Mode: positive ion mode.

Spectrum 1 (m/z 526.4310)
{57.0705, 4} C4H9+, {59.0499, 11} C3H7O+, {71.0861, 4} C5H11+, {73.0654, 3}, {85.1015, 5} C6H13+, {87.0444, 3}, {89.0601, 100}, {90.9773, 3}, {101.0599, 34} C5H9O2+, {102.0636, 5}, {104.1073, 20}, {133.0858, 64}, {177.1115, 14}, {184.0731, 15} C9H12O4+•, {185.0772, 5}, {186.0774, 3}, {198.9745, 4}, {303.2409, 3}, {327.2021, 3}, {362.7843, 3}, {458.2656, 3}, {483.2481, 4}
-> Likely formula C27H56O8 ([M+NH4]+, ion C27H60NO8+). Eluted at 1529 s.
Ranked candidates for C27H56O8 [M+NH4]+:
CCCCCCCCCCCCCOCCOCCOCCOCCOCCOCCOCCO (0.13)
CCCCCCCCCCCC(C)OCCOCCOCCOCCOCCOCCOCCO (in silico) (0.07)
none of these (0.80)

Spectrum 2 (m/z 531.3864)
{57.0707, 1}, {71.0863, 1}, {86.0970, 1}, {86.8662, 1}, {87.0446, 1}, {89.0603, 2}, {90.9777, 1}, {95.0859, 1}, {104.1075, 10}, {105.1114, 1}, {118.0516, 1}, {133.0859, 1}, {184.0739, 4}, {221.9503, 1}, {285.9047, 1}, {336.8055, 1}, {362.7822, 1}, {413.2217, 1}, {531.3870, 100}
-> Fragments with one fitting formula: 133.0859 C6H13O3+, 104.1075 C5H14NO+, 95.0859 C7H11+, 89.0603 C4H9O2+, 87.0446 C4H7O2+, 86.0970 C5H12N+, 71.0863 C5H11+. Possible markers: 104.1075 (choline), 89.0603 (polyethylene glycol unit). Eluted at 1530 s.

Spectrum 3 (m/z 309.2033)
{57.0342, 5} C3H5O+, {57.0705, 3} C4H9+, {59.0499, 74} C3H7O+, {69.0703, 3} C5H9+, {71.0860, 2}, {107.0495, 2}, {109.1015, 2}, {111.0418, 5} C4H8NaO2+, {111.1171, 3} C8H15+, {117.0912, 10} C6H13O2+, {149.0597, 2}, {181.0854, 4}, {221.1512, 7} C12H22NaO2+ (C4H8O2 lost), {280.8479, 2}, {294.8358, 5}, {309.2033, 100} precursor
-> Tentatively 2,2,4-Trimethyl-1,3-pentadienol diisobutyrate, CC(C)C(=O)OCC(C)(C)C(OC(=O)C(C)C)C(C)C (C16H30O4, [M+Na]+). Eluted at 1531 s.
Ranked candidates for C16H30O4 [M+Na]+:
2,2,4-Trimethyl-1,3-pentadienol diisobutyrate, CC(C)C(=O)OCC(C)(C)C(OC(=O)C(C)C)C(C)C (0.52)
none of these (0.48)

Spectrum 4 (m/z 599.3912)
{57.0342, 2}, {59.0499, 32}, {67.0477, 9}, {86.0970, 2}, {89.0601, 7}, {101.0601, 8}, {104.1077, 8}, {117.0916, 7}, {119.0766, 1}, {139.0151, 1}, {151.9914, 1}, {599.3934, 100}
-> Fragments with one fitting formula: 117.0916 C6H13O2+, 104.1077 C5H14NO+, 101.0601 C5H9O2+, 89.0601 C4H9O2+, 86.0970 C5H12N+, 59.0499 C3H7O+, 57.0342 C3H5O+. Possible markers: 104.1077 (choline), 89.0601 (polyethylene glycol unit). Candidate ion formulas, none certain: C31H55N2O9+ 0.09. Eluted at 1532 s.

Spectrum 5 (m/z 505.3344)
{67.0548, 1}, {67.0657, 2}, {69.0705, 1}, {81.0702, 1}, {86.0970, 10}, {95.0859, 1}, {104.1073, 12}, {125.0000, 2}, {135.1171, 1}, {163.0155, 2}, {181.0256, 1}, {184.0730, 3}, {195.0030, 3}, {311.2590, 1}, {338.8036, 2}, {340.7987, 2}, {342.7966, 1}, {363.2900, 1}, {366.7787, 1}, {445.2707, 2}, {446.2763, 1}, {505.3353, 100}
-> Fragments with one fitting formula: 104.1073 C5H14NO+, 95.0859 C7H11+, 86.0970 C5H12N+, 81.0702 C6H9+, 69.0705 C5H9+. Possible markers: 104.1073 (choline). Eluted at 1532 s.

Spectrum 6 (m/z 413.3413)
{59.0500, 31} C3H7O+, {69.0705, 45} C5H9+, {81.0705, 39} C6H9+, {83.0860, 26} C6H11+, {95.0858, 60} C7H11+, {97.1014, 24} C7H13+, {104.1071, 29}, {105.0701, 21} C8H9+, {107.0858, 40} C8H11+, {109.1014, 89} C8H13+, {119.0856, 21} C9H11+, {121.1013, 34} C9H13+, {149.1328, 21} C11H17+, {161.1329, 30} C12H17+, {171.0056, 21}, {173.1327, 23} C13H17+, {189.0155, 29}, {201.1642, 28} C15H21+, {215.1790, 45}, {301.1410, 100}, {377.3184, 21}, {395.3314, 44} C28H43O+ (H2O lost)
-> Ion formula C28H45O2+; adduct and structure open. Eluted at 1533 s.
Ranked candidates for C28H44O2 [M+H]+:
1alpha-hydroxyvitamin D2, C=C1C(=CC=C2CCCC3(C)C2CCC3C(C)C=CC(C)C(C)C)CC(O)CC1O (0.06)
25-hydroxyvitamin D2, C=C1CCC(O)CC1=CC=C1CCCC2(C)C1CCC2C(C)C=CC(C)C(C)(C)O (0.06)
zymosterol intermediate 1b, CC(C)=CCCC(C)C1CCC2C3=C(CCC21C)C1(C)CCC(O)C(C=O)C1CC3 (0.05)
C=C1CC(=C)C(O)CC1=CC=C1CCCC2(C)C1CCC2C(C)CCCC(C)(C)O (0.03)
none of these (0.80)

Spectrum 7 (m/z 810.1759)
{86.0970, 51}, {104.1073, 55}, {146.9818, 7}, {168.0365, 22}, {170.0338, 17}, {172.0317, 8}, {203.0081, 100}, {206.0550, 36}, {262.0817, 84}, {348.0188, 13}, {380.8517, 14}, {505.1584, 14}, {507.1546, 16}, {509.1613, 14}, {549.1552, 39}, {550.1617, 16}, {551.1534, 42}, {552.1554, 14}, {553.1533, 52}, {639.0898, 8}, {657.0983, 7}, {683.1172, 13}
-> Fragments with one fitting formula: 104.1073 C5H14NO+, 86.0970 C5H12N+. Possible markers: 104.1073 (choline), 86.0970 (leucine or isoleucine immonium). Eluted at 1533 s.

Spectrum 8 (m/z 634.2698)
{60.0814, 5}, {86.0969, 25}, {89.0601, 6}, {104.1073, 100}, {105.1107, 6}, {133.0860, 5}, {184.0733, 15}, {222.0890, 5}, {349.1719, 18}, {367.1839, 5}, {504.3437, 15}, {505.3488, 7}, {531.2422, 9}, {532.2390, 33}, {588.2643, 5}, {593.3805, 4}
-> Fragments with one fitting formula: 104.1073 C5H14NO+, 89.0601 C4H9O2+, 86.0969 C5H12N+. Possible markers: 104.1073 (choline). Eluted at 1534 s.

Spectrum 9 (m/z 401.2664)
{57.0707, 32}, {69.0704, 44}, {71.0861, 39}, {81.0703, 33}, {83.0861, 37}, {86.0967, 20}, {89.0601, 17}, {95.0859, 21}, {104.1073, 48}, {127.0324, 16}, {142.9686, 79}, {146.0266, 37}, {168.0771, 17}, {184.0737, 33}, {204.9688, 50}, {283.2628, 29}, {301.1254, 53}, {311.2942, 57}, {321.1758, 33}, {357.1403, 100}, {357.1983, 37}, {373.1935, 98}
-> Fragments with one fitting formula: 168.0771 C7H10N3O2+, 104.1073 C5H14NO+, 95.0859 C7H11+, 89.0601 C4H9O2+, 86.0967 C5H12N+, 83.0861 C6H11+, 81.0703 C6H9+, 71.0861 C5H11+, 69.0704 C5H9+. Possible markers: 104.1073 (choline), 89.0601 (polyethylene glycol unit). Eluted at 1535 s.

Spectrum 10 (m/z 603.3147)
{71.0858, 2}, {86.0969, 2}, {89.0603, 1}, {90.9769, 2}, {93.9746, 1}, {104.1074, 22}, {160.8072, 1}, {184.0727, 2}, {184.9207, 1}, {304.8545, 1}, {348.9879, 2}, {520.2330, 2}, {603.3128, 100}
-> Fragments with one fitting formula: 104.1074 C5H14NO+, 89.0603 C4H9O2+, 86.0969 C5H12N+, 71.0858 C5H11+. Possible markers: 104.1074 (choline). Eluted at 1536 s.

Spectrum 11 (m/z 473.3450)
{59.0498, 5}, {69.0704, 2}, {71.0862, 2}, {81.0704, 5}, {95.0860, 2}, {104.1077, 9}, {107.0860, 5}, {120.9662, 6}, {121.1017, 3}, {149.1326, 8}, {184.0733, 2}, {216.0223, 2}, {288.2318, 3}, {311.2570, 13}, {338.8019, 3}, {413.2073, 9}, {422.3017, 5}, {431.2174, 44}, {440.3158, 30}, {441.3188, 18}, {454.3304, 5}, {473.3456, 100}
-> Fragments with one fitting formula: 149.1326 C11H17+, 121.1017 C9H13+, 107.0860 C8H11+, 104.1077 C5H14NO+, 95.0860 C7H11+, 81.0704 C6H9+, 71.0862 C5H11+, 69.0704 C5H9+, 59.0498 C3H7O+. Possible markers: 104.1077 (choline). Eluted at 1537 s.

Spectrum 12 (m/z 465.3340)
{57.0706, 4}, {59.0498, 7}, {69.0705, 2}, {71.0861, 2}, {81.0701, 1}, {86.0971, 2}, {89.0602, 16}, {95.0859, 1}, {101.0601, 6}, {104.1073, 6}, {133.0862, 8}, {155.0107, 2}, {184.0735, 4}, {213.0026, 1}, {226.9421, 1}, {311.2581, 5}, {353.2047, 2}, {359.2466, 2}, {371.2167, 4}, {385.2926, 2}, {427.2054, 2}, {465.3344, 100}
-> Fragments with one fitting formula: 133.0862 C6H13O3+, 104.1073 C5H14NO+, 101.0601 C5H9O2+, 95.0859 C7H11+, 89.0602 C4H9O2+, 86.0971 C5H12N+, 81.0701 C6H9+, 71.0861 C5H11+, 69.0705 C5H9+, 59.0498 C3H7O+, 57.0706 C4H9+. Possible markers: 133.0862 (polyethylene glycol unit), 104.1073 (choline), 89.0602 (polyethylene glycol unit). Eluted at 1538 s.

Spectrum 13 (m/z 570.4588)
{57.0707, 7} C4H9+, {59.0498, 13} C3H7O+, {71.0862, 4}, {81.0705, 3}, {86.0970, 6}, {87.0445, 7} C4H7O2+, {89.0602, 100} C4H9O2+, {101.0602, 6} C5H9O2+, {104.1073, 48}, {105.1107, 7}, {107.0702, 3}, {109.1017, 3}, {133.0860, 73} C6H13O3+, {177.1120, 14} C8H17O4+, {217.0208, 3}, {489.2120, 6}, {506.2321, 5}, {510.2655, 4}, {511.2696, 31}, {524.2471, 6}, {525.2371, 7}, {541.5274, 3}
-> Ion formula probably C29H64NO9+. Eluted at 1539 s.

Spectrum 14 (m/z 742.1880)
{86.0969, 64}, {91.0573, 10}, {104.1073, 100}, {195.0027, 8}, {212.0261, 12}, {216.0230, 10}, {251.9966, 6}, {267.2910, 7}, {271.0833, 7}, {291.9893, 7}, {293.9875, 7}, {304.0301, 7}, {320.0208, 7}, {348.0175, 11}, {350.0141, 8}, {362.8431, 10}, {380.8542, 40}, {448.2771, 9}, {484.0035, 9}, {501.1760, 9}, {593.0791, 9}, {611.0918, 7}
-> Fragments with one fitting formula: 104.1073 C5H14NO+, 86.0969 C5H12N+. Possible markers: 104.1073 (choline), 86.0969 (leucine or isoleucine immonium). Eluted at 1539 s.

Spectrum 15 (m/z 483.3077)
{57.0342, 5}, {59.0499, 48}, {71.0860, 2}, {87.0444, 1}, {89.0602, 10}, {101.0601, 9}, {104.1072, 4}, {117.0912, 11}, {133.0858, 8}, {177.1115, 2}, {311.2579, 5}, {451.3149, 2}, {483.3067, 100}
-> Fragments with one fitting formula: 117.0912 C6H13O2+, 104.1072 C5H14NO+, 101.0601 C5H9O2+, 89.0602 C4H9O2+, 57.0342 C3H5O+. Possible markers: 89.0602 (polyethylene glycol unit). Eluted at 1540 s.

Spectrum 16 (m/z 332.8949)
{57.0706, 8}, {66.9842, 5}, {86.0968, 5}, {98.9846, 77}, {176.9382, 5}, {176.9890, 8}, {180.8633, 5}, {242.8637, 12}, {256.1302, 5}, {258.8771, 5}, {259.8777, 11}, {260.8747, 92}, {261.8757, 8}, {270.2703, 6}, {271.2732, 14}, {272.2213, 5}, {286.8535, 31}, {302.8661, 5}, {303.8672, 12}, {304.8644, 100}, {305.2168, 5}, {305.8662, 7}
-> Likely inorganic or metal-containing ion. Eluted at 1541 s.

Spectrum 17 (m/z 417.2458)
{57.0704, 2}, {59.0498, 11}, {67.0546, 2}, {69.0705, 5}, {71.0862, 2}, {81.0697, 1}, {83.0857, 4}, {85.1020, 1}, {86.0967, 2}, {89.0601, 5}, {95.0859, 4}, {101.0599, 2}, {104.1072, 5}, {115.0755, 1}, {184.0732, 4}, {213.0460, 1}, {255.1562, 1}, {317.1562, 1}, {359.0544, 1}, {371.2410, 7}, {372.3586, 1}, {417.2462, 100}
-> Mass differences fit CH2O2 to 371.2410. Fragments with one fitting formula: 115.0755 C6H11O2+, 104.1072 C5H14NO+, 101.0599 C5H9O2+, 95.0859 C7H11+, 89.0601 C4H9O2+, 86.0967 C5H12N+, 85.1020 C6H13+, 83.0857 C6H11+, 81.0697 C6H9+, 71.0862 C5H11+, 69.0705 C5H9+, 67.0546 C5H7+, 59.0498 C3H7O+, 57.0704 C4H9+. Possible markers: 104.1072 (choline), 89.0601 (polyethylene glycol unit). Eluted at 1541 s.

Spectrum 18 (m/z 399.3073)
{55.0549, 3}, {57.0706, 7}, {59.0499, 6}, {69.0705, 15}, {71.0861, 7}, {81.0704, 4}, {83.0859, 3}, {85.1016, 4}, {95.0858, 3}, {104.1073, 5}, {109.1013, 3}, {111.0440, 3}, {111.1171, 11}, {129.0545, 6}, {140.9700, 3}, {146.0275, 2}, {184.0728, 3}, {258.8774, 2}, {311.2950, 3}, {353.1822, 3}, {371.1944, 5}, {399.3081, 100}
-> Fragments with one fitting formula: 111.1171 C8H15+, 109.1013 C8H13+, 104.1073 C5H14NO+, 95.0858 C7H11+, 85.1016 C6H13+, 83.0859 C6H11+, 81.0704 C6H9+, 71.0861 C5H11+, 69.0705 C5H9+, 59.0499 C3H7O+, 57.0706 C4H9+, 55.0549 C4H7+. Possible markers: 104.1073 (choline). Eluted at 1542 s.

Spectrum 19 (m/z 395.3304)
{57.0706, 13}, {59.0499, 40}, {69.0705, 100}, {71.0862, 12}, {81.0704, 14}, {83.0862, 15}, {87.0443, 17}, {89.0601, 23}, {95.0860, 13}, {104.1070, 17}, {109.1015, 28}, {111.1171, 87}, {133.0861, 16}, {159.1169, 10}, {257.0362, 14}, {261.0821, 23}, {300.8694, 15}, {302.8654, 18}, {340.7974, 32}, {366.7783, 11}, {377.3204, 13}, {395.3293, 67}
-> Mass differences fit H2O to 377.3204. Fragments with one fitting formula: 159.1169 C12H15+, 133.0861 C6H13O3+, 111.1171 C8H15+, 109.1015 C8H13+, 104.1070 C5H14NO+, 95.0860 C7H11+, 89.0601 C4H9O2+, 87.0443 C4H7O2+, 83.0862 C6H11+, 81.0704 C6H9+, 71.0862 C5H11+, 69.0705 C5H9+, 59.0499 C3H7O+, 57.0706 C4H9+. Possible markers: 133.0861 (polyethylene glycol unit), 104.1070 (choline), 89.0601 (polyethylene glycol unit). Eluted at 1543 s.

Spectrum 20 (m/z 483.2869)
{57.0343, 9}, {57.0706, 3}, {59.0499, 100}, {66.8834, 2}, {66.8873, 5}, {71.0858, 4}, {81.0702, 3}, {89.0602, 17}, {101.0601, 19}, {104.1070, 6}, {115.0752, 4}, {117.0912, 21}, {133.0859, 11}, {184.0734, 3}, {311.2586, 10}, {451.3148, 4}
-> Fragments with one fitting formula: 117.0912 C6H13O2+, 104.1070 C5H14NO+, 101.0601 C5H9O2+, 89.0602 C4H9O2+. Possible markers: 89.0602 (polyethylene glycol unit). Eluted at 1544 s.

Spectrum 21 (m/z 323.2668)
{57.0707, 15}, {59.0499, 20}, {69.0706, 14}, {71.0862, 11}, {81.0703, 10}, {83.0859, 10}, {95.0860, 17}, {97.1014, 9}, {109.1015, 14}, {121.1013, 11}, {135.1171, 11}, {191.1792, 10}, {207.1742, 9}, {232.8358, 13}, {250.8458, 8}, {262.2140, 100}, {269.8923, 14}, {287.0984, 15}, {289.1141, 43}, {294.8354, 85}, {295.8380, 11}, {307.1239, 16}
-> Fragments with one fitting formula: 121.1013 C9H13+, 109.1015 C8H13+, 97.1014 C7H13+, 95.0860 C7H11+, 83.0859 C6H11+, 81.0703 C6H9+, 71.0862 C5H11+, 69.0706 C5H9+. Eluted at 1545 s.

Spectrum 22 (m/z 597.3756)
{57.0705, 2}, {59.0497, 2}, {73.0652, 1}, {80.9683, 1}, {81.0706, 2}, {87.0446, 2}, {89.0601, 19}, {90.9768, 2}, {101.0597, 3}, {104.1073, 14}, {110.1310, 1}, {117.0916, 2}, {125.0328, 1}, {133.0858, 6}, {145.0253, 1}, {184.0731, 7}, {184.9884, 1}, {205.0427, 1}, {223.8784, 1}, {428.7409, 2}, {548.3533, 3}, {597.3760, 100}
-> Fragments with one fitting formula: 117.0916 C6H13O2+, 104.1073 C5H14NO+, 101.0597 C5H9O2+, 89.0601 C4H9O2+, 87.0446 C4H7O2+, 81.0706 C6H9+, 73.0652 C4H9O+, 59.0497 C3H7O+, 57.0705 C4H9+. Possible markers: 104.1073 (choline), 89.0601 (polyethylene glycol unit). Eluted at 1545 s.

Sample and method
Organism or sample type: Bathymodiolus azoricus
Acquired on: Q Exactive
Preparation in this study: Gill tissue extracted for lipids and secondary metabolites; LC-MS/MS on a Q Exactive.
Material: gill tissue
Project: Bathymodiolus comp
Keywords: metabolomics
